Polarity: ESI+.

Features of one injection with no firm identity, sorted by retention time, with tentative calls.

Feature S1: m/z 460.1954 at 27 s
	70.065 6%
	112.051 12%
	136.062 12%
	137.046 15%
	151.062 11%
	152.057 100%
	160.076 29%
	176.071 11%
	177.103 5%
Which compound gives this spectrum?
Low-mass fragments fit 151.062 C6H7N4O+, 137.046 C5H5N4O+, 136.062 C5H6N5+, 112.051 C4H6N3O+, 70.065 C4H8N+. Formula: undetermined. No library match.

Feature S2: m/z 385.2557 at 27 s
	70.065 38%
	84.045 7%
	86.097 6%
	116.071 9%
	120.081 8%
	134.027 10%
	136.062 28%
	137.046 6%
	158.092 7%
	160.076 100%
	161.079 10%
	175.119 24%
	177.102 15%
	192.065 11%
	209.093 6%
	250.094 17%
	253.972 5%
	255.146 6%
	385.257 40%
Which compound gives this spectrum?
Tentatively Ile-Pro-Arg, CCC(C)C(N)C(=O)N1CCCC1C(=O)NC(CCCN=C(N)N)C(=O)O or a related isomer (C17H32N6O4, [M+H]+).
Assigned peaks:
385.257 = C17H33N6O4+ precursor
255.146 = C11H19N4O3+
209.093 = C10H13N2O3+
192.065 = C10H10NO3+
177.102 = C10H13N2O+
175.119 = C6H15N4O2+
160.076 = C10H10NO+
158.092 = C6H12N3O2+
137.046 = C5H5N4O+
136.062 = C5H6N5+
120.081 = C8H10N+
116.071 = C5H10NO2+
86.097 = C5H12N+
84.045 = C4H6NO+
70.065 = C4H8N+

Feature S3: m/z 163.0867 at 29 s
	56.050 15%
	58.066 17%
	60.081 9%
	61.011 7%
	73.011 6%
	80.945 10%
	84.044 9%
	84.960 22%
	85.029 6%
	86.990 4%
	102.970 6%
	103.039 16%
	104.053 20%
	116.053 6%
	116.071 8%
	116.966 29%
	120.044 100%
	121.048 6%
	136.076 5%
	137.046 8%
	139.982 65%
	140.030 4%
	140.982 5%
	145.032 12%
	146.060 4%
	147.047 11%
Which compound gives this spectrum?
Tentative composition C9H11N2O+.

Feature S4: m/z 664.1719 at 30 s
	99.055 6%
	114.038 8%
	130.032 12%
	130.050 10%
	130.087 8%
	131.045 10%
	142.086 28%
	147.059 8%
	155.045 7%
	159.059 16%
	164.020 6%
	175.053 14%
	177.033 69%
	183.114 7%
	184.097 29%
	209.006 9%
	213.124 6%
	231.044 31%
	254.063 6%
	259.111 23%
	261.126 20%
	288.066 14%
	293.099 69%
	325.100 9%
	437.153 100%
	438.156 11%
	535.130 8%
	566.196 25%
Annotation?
Mass differences fit H3PO4 to 566.196. Low-mass fragments fit 155.045 C6H7N2O3+, 142.086 C7H12NO2+, 130.087 C6H12NO2+, 130.050 C5H8NO3+, 99.055 C4H7N2O+. Formula: undetermined. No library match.

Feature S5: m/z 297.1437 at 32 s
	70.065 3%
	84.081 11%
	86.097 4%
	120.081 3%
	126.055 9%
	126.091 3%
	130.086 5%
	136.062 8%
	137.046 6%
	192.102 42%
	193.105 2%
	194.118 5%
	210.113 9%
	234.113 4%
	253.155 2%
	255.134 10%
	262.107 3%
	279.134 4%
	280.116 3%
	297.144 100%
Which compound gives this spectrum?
C14H21N2O5+; most likely C14H20N2O5 as [M+H]+. No structure assigned. Class: Carboxylic acids and derivatives.
Assigned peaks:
297.144 = C14H21N2O5+ precursor
279.134 = C14H19N2O4+ (H2O lost)
262.107 = C14H16NO4+ (H2O + NH3 lost)
255.134 = C12H19N2O4+ (C2H2O lost)
253.155 = C13H21N2O3+ (CO2 lost)
234.113 = C13H16NO3+ (CH5NO2 lost)
210.113 = C11H16NO3+ (C3H5NO2 lost)
194.118 = C11H16NO2+
192.102 = C11H14NO2+
130.086 = C6H12NO2+
126.091 = C7H12NO+
126.055 = C6H8NO2+
120.081 = C8H10N+
86.097 = C5H12N+
84.081 = C5H10N+
70.065 = C4H8N+
Chance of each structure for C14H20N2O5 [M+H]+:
CC(=O)NC(CCCCn1cc(O)c(=O)cc1C)C(=O)O (in silico): 0.10
CC(=O)NC(CCCCn1ccc(=O)c(O)c1C)C(=O)O (in silico): 0.05
CC(=O)NC(CCCCNCC(=O)c1ccco1)C(=O)O (in silico): 0.03
something else: 0.82

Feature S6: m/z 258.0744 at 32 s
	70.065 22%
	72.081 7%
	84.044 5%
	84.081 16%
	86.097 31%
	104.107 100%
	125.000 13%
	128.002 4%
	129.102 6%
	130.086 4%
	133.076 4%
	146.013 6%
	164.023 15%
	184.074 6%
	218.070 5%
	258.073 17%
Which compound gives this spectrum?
Tentative composition C9H17KNO5+. Another ion of the same compound would help confirm this.
Assigned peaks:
258.073 = C9H17KNO5+ precursor
184.074 = C7H15KNO2+ (C2H2O3 lost)
130.086 = C6H12NO2+
125.000 = C4H6KO2+
104.107 = C5H14NO+
86.097 = C5H12N+
84.081 = C5H10N+
84.044 = C4H6NO+
72.081 = C4H10N+
70.065 = C4H8N+

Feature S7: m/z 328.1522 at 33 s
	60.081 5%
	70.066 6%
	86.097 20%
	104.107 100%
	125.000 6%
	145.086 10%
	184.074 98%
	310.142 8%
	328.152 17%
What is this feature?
Tentatively the lipid LPC 4:0 (C12H26NO7P, [M+H]+).
Assigned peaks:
328.152 = C12H27NO7P+ precursor
310.142 = C12H25NO6P+ (H2O lost)
184.074 = C5H15NO4P+
145.086 = C7H13O3+
125.000 = C2H6O4P+
104.107 = C5H14NO+
86.097 = C5H12N+
70.066 = C4H8N+
60.081 = C3H10N+

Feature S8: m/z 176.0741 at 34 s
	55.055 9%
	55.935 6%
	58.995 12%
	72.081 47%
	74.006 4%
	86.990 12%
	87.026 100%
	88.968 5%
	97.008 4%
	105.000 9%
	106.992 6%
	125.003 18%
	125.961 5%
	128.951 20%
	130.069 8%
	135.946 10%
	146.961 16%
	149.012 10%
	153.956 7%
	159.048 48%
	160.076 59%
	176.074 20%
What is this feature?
C7H14NO2S+; most likely C7H13NO2S as [M+H]+. No structure assigned. Class: Carboxylic acids and derivatives.
Assigned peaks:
176.074 = C7H14NO2S+ precursor
159.048 = C7H11O2S+ (NH3 lost)
130.069 = C6H12NS+ (CH2O2 lost)
105.000 = C3H5O2S+ (C4H9N lost)
88.968 = C2HO2S+ (C5H13N lost)
87.026 = C4H7S+ (C3H7NO2 lost)
86.990 = C3H3OS+ (C4H11NO lost)
74.006 = C2H4NS+
72.081 = C4H10N+
58.995 = C2H3S+
55.055 = C4H7+
Chance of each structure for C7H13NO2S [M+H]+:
5,6-dimethylthiomorpholine-3-carboxylic acid, CC1NC(C(=O)O)CSC1C: 0.30
2-propan-2-yl-1,3-thiazolidine-4-carboxylic acid, CC(C)C1NC(C(=O)O)CS1: 0.11
2-propyl-1,3-thiazolidine-4-carboxylic acid, CCCC1NC(C(=O)O)CS1: 0.09
something else: 0.50

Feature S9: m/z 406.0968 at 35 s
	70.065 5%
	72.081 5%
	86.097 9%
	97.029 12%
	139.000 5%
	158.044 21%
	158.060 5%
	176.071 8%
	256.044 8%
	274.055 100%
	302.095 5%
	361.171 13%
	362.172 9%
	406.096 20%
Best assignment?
[M+Na]+ of C14H17N5O8, probably S-N6-succinyladenosine, O=C(O)CC(Nc1ncnc2c1ncn2C1OC(CO)C(O)C1O)C(=O)O. Class: Purine nucleosides. This scan alone may not settle the call.
Assigned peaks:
406.096 = C14H17N5NaO8+ precursor
274.055 = C9H9N5NaO4+
256.044 = C9H7N5NaO3+
176.071 = C10H10NO2+
158.060 = C10H8NO+
158.044 = C5H5N5Na+
139.000 = C4H4NaO4+
97.029 = C5H5O2+
86.097 = C5H12N+
72.081 = C4H10N+
70.065 = C4H8N+
Chance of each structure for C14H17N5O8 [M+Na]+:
S-N6-succinyladenosine, O=C(O)CC(Nc1ncnc2c1ncn2C1OC(CO)C(O)C1O)C(=O)O: 0.81
something else: 0.19

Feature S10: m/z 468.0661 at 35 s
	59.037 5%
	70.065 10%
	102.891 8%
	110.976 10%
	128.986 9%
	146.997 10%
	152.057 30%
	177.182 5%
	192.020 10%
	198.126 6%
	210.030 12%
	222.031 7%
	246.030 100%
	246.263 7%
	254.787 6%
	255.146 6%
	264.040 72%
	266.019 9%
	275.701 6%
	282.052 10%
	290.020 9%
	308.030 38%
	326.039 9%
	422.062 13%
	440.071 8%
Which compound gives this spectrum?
Mass differences fit CH2O2 to 422.062. Low-mass fragments fit 70.065 C4H8N+. Formula: undetermined. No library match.

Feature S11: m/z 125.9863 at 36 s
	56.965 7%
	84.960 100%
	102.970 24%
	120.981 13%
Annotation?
Probably not a sample metabolite as such: calcium adduct ion, CaC3H4NO2+.

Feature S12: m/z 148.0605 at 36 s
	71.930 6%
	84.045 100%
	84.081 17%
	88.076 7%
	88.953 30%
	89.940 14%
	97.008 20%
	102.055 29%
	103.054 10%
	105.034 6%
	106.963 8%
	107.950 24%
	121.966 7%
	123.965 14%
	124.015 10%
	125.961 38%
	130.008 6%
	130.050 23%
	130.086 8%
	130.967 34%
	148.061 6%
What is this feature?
[M+H]+ of C5H9NO4, probably glutamic acid, NC(CCC(=O)O)C(=O)O.

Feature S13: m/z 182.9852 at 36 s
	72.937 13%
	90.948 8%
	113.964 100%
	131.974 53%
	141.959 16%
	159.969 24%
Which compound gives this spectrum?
Likely inorganic or metal-containing ion.

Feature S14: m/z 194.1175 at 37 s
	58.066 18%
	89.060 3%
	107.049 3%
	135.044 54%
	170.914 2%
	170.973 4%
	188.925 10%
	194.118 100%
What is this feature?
Tentatively (4-carboxyphenyl)methyl-trimethylazanium, C[N+](C)(C)Cc1ccc(C(=O)O)cc1 (C11H16NO2, [M]+).
Assigned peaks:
194.118 = C11H16NO2+ precursor
135.044 = C8H7O2+ (C3H9N lost)
107.049 = C7H7O+ (C4H9NO lost)
58.066 = C3H8N+
Chance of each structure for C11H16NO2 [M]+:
(4-carboxyphenyl)methyl-trimethylazanium, C[N+](C)(C)Cc1ccc(C(=O)O)cc1: 0.55
(3-carboxyphenyl)methyl-trimethylazanium, C[N+](C)(C)Cc1cccc(C(=O)O)c1: 0.06
something else: 0.39

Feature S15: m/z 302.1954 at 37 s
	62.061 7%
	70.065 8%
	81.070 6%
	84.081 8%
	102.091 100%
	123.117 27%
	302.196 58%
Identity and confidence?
Tentatively CC1(C)CC(OC(=O)CCC(=O)O)CC(C)(C)N1CCO (C15H27NO5, [M+H]+).
Assigned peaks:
302.196 = C15H28NO5+ precursor
123.117 = C9H15+
102.091 = C5H12NO+
84.081 = C5H10N+
81.070 = C6H9+
70.065 = C4H8N+
62.061 = C2H8NO+
Chance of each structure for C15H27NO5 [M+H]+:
CC1(C)CC(OC(=O)CCC(=O)O)CC(C)(C)N1CCO: 0.63
CC1(C)CC(O)CC(C)(C)N1CCOC(=O)CCC(=O)O: 0.05
CCON1C(C)(C)CC(OC(=O)CCC(=O)O)CC1(C)C: 0.04
CC(O)N1C(C)(C)CC(OC(=O)CCC(=O)O)CC1(C)C: 0.03
something else: 0.25

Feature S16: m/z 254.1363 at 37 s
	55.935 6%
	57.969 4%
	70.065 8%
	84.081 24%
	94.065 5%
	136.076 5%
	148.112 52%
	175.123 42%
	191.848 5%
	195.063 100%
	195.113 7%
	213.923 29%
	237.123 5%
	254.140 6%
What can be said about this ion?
Tentative composition C11H21NNaO4+.
Assigned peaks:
195.063 = C8H12NaO4+ (C3H9N lost)
148.112 = C10H14N+
136.076 = C8H10NO+
94.065 = C6H8N+
84.081 = C5H10N+
70.065 = C4H8N+

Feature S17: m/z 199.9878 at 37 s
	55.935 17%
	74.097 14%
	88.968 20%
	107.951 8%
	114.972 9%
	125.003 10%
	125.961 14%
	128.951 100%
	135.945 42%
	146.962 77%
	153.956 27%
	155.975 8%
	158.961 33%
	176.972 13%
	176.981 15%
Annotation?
Likely inorganic or metal-containing ion.

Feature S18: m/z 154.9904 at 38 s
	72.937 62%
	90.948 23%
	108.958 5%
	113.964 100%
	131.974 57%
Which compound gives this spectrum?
Likely inorganic or metal-containing ion.

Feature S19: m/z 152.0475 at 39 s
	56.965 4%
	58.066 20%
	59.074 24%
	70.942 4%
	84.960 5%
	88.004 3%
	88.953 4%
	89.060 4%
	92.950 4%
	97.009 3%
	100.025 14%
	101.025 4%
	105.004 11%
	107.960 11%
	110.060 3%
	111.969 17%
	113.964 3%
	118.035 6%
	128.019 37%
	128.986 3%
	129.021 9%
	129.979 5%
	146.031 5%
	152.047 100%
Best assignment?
Low-mass fragments fit 89.060 C4H9O2+, 58.066 C3H8N+. Formula: undetermined. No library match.
